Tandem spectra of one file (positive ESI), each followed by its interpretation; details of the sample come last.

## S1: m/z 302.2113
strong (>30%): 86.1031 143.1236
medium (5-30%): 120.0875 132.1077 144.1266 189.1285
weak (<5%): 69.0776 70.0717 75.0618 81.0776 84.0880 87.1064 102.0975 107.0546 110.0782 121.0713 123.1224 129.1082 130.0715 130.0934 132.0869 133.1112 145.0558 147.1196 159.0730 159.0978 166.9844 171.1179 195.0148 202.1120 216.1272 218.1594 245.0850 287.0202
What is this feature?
Likely formula C14H27N3O4 ([M+H]+, ion C14H28N3O4+). Some main peaks are unassigned, so the spectrum may be mixed. Elutes at 3.4 min.

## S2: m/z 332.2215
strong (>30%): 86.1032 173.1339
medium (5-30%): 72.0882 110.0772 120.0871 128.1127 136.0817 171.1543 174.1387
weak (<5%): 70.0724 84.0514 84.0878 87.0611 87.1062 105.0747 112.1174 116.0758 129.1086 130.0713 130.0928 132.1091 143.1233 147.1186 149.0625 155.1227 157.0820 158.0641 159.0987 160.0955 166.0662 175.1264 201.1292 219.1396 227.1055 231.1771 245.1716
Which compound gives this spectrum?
Tentative composition C15H30N3O5+. Elutes at 3.3 min.
Peak assignments: 201.1292 C14H17O+; 173.1339 C13H17+
Possible structures for C15H29N3O5 [M+H]+ (probability): 15% Ser-Leu-Leu, CC(C)CC(NC(=O)C(CC(C)C)NC(=O)C(N)CO)C(=O)O; 4% Ser-Ile-Ile, CCC(C)C(NC(=O)C(NC(=O)C(N)CO)C(C)CC)C(=O)O; 4% Thr-Val-Leu, CC(C)CC(NC(=O)C(NC(=O)C(N)C(C)O)C(C)C)C(=O)O; 4% Ser-Ile-Leu, CCC(C)C(NC(=O)C(N)CO)C(=O)NC(CC(C)C)C(=O)O; 3% Ser-Leu-Ile, CCC(C)C(NC(=O)C(CC(C)C)NC(=O)C(N)CO)C(=O)O; 70% not listed

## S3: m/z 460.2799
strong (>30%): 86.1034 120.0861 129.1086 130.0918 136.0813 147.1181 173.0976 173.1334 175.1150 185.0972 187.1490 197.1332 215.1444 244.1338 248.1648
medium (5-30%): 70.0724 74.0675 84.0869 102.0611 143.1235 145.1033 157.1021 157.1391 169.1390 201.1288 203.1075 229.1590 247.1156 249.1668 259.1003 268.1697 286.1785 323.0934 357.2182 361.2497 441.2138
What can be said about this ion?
Likely formula C20H37N5O7 ([M+H]+, ion C20H38N5O7+). This scan alone may not settle the call. Elutes at 3.3 min.
Peak assignments: 286.1785 C13H24N3O4+; 248.1648 C15H22NO2+; 244.1338 C15H18NO2+; 229.1590 C16H21O+; 215.1444 C15H19O+; 203.1075 C13H15O2+; 201.1288 C14H17O+; 197.1332 C15H17+; 187.1490 C14H19+; 185.0972 C13H13O+; 173.1334 C13H17+; 173.0976 C12H13O+; 157.1021 C12H13+; 147.1181 C11H15+; 145.1033 C11H13+

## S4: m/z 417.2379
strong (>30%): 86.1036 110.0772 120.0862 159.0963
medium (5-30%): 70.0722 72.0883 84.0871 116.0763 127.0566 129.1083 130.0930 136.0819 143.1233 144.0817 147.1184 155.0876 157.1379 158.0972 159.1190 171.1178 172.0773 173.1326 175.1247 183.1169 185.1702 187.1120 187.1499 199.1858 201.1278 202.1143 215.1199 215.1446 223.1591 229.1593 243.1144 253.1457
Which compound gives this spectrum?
Fragments with one fitting formula: 147.1184 C11H15+, 144.0817 C10H10N+. Formula: undetermined. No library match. Elutes at 3.4 min.

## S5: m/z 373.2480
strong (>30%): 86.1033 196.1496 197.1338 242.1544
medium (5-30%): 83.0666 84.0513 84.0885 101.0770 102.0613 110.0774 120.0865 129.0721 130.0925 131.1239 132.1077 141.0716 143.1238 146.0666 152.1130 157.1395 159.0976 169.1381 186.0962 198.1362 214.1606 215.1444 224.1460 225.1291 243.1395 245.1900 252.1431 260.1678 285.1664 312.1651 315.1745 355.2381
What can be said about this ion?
Tentative composition C17H33N4O5+. Some main peaks are unassigned, so the spectrum may be mixed. Elutes at 3.4 min.

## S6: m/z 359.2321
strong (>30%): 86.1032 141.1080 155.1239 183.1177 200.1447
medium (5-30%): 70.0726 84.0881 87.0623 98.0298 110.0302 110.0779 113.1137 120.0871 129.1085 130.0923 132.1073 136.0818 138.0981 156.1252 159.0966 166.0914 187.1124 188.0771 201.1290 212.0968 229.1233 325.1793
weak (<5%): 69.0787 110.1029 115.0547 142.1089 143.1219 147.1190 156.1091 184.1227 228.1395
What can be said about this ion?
Tentative composition C16H31N4O5+. This scan alone may not settle the call. Some main peaks are unassigned, so the spectrum may be mixed. Elutes at 3.3 min.

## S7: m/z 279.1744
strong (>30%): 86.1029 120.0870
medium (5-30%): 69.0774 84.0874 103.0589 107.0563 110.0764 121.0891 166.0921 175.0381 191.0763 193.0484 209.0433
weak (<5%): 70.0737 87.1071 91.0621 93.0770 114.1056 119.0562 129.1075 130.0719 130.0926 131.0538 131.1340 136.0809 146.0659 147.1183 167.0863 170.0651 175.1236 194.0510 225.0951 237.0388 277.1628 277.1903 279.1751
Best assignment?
Tentative composition C15H23N2O3+. This scan alone may not settle the call. Some main peaks are unassigned, so the spectrum may be mixed. Elutes at 3.3 min.

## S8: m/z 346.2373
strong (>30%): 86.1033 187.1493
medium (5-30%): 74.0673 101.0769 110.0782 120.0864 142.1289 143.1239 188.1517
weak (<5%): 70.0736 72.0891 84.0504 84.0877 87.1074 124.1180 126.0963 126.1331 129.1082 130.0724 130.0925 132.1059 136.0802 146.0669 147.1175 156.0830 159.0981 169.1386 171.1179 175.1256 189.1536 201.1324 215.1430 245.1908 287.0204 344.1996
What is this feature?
Likely formula C16H31N3O5 ([M+H]+, ion C16H32N3O5+). This scan alone may not settle the call. Elutes at 3.3 min.
Peak assignments: 187.1493 C14H19+

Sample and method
Sample origin: Mus musculus
MS platform: impact
Treatment: uninfected control
Method: LC-MS C18 positive ESI, maXis Impact
Infection phase: post
Material: feces
Time: day 10 post-infection
Health: healthy
Latitude and longitude as deposited: 32.84 N, 117.26 W
Extract: 50% methanol
